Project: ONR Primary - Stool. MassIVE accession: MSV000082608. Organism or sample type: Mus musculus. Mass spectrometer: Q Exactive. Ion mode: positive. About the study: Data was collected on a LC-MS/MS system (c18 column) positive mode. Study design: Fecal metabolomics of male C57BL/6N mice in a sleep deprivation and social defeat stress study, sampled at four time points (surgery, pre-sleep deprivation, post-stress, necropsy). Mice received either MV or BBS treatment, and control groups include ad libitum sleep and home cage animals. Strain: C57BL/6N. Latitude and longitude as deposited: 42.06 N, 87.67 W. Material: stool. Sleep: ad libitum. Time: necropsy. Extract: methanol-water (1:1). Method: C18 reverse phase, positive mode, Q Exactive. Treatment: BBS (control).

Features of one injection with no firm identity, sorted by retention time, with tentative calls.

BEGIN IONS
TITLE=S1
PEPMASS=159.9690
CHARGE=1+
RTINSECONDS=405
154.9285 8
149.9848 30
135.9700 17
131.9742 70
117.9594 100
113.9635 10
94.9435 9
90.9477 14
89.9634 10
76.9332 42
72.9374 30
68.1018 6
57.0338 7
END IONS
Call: Likely inorganic or metal-containing ion. (p = 0.80)

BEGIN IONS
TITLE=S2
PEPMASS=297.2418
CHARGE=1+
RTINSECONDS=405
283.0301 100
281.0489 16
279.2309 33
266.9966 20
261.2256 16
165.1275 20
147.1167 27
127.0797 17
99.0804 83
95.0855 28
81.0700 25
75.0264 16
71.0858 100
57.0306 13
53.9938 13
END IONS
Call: Ion formula C18H33O3+; adduct and structure open. Likely class: Fatty Acyls. (p = 1.00).
Peak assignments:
  m/z 71.0858 C5H11+
  m/z 81.0700 C6H9+
  m/z 95.0855 C7H11+
  m/z 99.0804 C6H11O+ loss of C12H22O2
  m/z 147.1167 C11H15+ loss of C7H18O3
  m/z 165.1275 C11H17O+ loss of C7H16O2
  m/z 279.2309 C18H31O2+ loss of H2O

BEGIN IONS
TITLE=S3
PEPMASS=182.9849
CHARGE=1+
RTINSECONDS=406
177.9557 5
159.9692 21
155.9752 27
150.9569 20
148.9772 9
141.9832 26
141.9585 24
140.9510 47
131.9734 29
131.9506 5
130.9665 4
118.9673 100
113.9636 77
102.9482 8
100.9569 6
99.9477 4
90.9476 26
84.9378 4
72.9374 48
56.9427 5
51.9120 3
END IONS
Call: Likely inorganic or metal-containing ion. (p = 0.80)

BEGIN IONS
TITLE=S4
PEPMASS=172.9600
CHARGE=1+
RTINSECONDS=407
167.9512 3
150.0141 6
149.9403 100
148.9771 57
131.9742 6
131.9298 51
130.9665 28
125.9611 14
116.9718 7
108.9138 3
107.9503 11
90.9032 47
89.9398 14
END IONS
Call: Likely inorganic or metal-containing ion. (p = 0.80)

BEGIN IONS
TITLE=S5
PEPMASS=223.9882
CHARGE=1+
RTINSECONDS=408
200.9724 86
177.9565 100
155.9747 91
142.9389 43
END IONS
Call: Likely inorganic or metal-containing ion. (p = 0.65)

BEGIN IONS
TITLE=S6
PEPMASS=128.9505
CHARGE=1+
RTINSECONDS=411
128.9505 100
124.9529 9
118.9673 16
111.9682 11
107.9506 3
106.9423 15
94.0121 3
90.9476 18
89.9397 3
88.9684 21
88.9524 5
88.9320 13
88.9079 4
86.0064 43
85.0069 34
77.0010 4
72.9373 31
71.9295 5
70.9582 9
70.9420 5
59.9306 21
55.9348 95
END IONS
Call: Likely inorganic or metal-containing ion. (p = 0.80)

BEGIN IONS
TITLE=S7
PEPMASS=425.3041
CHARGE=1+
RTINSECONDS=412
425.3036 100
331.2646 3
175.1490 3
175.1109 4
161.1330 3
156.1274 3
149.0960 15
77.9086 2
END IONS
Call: Best ion formula, uncertain: C28H41O3+. (p = 0.74).
Peak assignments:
  m/z 149.0960 C10H13O+
  m/z 161.1330 C12H17+
  m/z 175.1109 C12H15O+
  m/z 425.3036 C28H41O3+ (precursor)

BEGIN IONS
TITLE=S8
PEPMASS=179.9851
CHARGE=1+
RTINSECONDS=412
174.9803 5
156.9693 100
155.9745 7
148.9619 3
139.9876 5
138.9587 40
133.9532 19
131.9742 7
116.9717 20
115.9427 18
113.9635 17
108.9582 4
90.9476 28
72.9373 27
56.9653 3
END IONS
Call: Likely iron adduct ion: FeC5H6N3O+. (p = 0.94)
